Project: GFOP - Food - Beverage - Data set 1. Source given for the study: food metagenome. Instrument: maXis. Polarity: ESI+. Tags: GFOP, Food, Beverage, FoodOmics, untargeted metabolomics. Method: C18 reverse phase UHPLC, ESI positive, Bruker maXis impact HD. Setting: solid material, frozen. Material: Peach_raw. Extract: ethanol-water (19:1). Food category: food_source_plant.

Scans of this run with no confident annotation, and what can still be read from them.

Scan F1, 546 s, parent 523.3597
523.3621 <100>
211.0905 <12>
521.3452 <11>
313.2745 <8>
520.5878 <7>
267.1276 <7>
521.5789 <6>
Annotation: Tentative composition C28H52NaO7+. This scan alone may not settle the call.

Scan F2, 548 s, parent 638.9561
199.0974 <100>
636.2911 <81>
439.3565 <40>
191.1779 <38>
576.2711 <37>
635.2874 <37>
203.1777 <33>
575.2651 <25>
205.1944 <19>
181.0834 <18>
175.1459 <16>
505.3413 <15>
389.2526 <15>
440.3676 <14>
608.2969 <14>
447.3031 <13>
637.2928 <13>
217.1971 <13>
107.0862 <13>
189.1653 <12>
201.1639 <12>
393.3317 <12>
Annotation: By mass alone: 107.0862 C8H11+. No confident formula. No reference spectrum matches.

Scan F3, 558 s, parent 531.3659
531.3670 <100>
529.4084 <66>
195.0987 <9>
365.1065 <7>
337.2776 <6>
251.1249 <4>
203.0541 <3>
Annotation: Ion formula C30H52NaO6+; adduct and structure open. This scan alone may not settle the call.

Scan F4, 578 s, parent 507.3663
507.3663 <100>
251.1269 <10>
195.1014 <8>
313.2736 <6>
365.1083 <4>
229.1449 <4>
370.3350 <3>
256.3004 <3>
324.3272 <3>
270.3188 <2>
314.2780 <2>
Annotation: Tentative composition C28H52NaO6+.
Peak assignments: 507.3663 = C28H52NaO6+ precursor; 313.2736 = C19H37O3+ (C9H15NaO3 lost); 251.1269 = C14H19O4+; 195.1014 = C11H15O3+

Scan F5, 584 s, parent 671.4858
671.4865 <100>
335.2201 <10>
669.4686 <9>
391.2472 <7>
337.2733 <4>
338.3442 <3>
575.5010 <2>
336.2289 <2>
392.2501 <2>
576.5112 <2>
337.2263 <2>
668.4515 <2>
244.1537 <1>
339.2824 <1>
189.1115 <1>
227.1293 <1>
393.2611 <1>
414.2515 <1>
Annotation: Tentative composition C39H68NaO7+.
Peak assignments: 671.4865 = C39H68NaO7+ precursor; 576.5112 = C37H68O4+•; 393.2611 = C21H38NaO5+; 337.2733 = C21H37O3+; 336.2289 = C20H32O4+•; 189.1115 = C9H17O4+

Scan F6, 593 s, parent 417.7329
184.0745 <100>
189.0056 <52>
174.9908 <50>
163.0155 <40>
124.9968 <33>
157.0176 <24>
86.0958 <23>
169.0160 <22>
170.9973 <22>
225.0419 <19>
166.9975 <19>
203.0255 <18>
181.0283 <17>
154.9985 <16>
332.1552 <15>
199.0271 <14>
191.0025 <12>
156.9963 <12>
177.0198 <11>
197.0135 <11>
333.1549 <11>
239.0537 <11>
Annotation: By mass alone: 86.0958 C5H12N+. No confident formula. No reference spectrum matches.

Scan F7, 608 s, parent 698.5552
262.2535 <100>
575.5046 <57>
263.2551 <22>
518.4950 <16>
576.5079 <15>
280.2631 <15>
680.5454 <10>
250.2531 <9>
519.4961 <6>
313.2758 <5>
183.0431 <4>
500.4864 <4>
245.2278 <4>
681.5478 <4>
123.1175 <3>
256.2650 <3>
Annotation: A weak lead: HexCer 34:2;O2, C40H75NO8, [M+H]+.
Peak assignments: 680.5454 = C40H74NO7+ (H2O lost); 575.5046 = C37H67O4+ (C3H9NO4 lost); 518.4950 = C34H64NO2+ (C6H12O6 lost); 280.2631 = C18H34NO+; 262.2535 = C18H32N+; 250.2531 = C17H32N+; 183.0431 = C12H7O2+

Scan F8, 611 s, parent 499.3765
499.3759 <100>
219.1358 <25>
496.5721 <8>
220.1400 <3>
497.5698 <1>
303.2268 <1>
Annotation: C30H52NaO4+; most likely C30H52O4 as [M+Na]+. No structure assigned.
Peak assignments: 499.3759 = C30H52NaO4+ precursor; 219.1358 = C12H20NaO2+
